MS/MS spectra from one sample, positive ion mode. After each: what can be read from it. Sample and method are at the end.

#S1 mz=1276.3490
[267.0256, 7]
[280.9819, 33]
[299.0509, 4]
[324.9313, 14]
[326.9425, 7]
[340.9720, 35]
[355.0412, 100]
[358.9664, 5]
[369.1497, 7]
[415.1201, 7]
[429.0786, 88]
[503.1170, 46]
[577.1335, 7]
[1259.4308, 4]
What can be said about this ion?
Likely siloxane background ion. This scan alone may not settle the call. Retention 4202 s.

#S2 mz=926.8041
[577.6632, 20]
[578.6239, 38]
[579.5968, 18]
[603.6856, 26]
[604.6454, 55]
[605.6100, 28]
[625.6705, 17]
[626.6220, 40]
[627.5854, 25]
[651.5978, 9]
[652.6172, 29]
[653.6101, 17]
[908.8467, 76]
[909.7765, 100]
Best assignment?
Ion formula probably C59H106NO6+. The selected precursor is its M+2 isotope peak. Retention 4225 s.

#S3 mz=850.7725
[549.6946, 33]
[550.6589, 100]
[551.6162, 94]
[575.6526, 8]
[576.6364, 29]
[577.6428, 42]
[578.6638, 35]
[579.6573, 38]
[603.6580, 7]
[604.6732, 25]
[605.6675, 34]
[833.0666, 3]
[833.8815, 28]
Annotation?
Ion formula probably C53H102NO6+. The selected precursor is its M+2 isotope peak. Retention 4225 s.

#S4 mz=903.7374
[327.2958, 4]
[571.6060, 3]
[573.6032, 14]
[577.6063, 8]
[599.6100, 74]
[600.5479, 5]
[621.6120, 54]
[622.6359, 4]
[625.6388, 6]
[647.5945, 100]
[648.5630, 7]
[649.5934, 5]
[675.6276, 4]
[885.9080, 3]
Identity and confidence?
C57H100NaO6+; most likely C57H100O6 as [M+Na]+. No structure assigned. Likely class: Glycerolipids. This scan alone may not settle the call. Retention 4222 s.
Peak formulas, by exact mass: 649.5934 C45H77O2+

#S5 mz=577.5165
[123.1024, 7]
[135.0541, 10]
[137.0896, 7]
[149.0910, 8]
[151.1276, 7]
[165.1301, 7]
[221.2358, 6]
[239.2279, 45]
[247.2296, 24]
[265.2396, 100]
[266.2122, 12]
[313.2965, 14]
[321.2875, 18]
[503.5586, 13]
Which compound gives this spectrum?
Ion formula probably C37H69O4+. This scan alone may not settle the call. Much of the strong signal is not assigned to this ion. Retention 4223 s.

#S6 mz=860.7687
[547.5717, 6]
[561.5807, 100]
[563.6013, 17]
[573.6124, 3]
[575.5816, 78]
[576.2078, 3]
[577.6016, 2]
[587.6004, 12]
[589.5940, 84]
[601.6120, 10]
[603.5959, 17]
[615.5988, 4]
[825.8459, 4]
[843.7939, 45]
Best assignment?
Ion formula probably C54H102NO6+. This scan alone may not settle the call. Retention 4209 s.

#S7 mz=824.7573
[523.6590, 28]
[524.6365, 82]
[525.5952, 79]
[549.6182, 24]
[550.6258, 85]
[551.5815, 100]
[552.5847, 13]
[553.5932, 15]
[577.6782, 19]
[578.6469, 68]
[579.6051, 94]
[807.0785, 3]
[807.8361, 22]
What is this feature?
Ion formula probably C51H100NO6+. The selected precursor is its M+2 isotope peak. Retention 4220 s.

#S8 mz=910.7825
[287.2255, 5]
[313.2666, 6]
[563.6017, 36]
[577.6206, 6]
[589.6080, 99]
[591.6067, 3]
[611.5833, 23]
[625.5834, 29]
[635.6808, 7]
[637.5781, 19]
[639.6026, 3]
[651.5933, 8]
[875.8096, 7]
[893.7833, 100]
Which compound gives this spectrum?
Ion formula probably C58H104NO6+. Likely class: Glycerolipids. Retention 4204 s.
Peak formulas, by exact mass: 893.7833 C58H103NO5+• | 651.5933 C41H79O5+ | 637.5781 C40H77O5+

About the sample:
Organism: Homo sapiens
MS platform: LTQ Orbitrap Velos
Treatment: icMERS-CoV infection
Material: Calu-3 2B4 cells
Method: lipidomics, positive mode
Time: 0 hours
Study: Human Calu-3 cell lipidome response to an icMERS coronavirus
